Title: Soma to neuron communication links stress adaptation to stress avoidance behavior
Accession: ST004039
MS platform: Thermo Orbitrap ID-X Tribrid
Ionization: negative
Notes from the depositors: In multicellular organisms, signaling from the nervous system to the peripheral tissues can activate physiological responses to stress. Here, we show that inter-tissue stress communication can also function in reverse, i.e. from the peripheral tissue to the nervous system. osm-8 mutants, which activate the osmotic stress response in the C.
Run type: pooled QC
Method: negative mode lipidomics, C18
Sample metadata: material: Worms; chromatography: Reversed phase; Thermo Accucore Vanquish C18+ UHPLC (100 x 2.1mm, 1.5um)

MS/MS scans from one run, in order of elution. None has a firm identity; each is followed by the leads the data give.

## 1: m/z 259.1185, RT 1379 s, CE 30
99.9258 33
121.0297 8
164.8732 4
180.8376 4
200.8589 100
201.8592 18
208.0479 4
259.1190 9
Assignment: Likely inorganic or metal-containing ion. The spectrum may be mixed.

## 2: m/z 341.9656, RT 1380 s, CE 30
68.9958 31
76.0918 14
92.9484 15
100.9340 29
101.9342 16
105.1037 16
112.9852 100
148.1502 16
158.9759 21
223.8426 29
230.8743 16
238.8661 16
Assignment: Likely inorganic or metal-containing ion. The spectrum may be mixed.

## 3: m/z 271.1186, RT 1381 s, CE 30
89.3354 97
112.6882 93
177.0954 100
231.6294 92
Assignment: Best ion formula, uncertain: C13H19O6-. A better scan would help confirm this. Some main peaks are unassigned, so the spectrum may be mixed. The spectrum may be mixed.

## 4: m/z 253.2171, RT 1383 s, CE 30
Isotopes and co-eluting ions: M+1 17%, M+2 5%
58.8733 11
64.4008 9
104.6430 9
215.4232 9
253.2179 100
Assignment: Best ion formula, uncertain: C16H29O2-. A better scan would help confirm this.

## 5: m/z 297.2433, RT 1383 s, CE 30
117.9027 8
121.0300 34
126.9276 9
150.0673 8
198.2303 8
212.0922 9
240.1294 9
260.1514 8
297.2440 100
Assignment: Best ion formula, uncertain: C18H33O3-. The spectrum may be mixed.

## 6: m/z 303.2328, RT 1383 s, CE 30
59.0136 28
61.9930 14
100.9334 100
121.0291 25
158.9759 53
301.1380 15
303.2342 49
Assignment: Best ion formula, uncertain: C20H31O2-. A better scan would help confirm this. Some main peaks are unassigned, so the spectrum may be mixed. The spectrum may be mixed.

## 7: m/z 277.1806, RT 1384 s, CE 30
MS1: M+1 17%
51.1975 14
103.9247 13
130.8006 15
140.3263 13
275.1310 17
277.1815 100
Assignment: Best ion formula, uncertain: C17H25O3-. A better scan would help confirm this.

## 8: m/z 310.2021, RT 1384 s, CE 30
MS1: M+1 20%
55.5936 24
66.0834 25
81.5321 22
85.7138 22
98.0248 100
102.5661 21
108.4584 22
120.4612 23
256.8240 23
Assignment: Best ion formula, uncertain: C17H28NO4-. Some main peaks are unassigned, so the spectrum may be mixed.
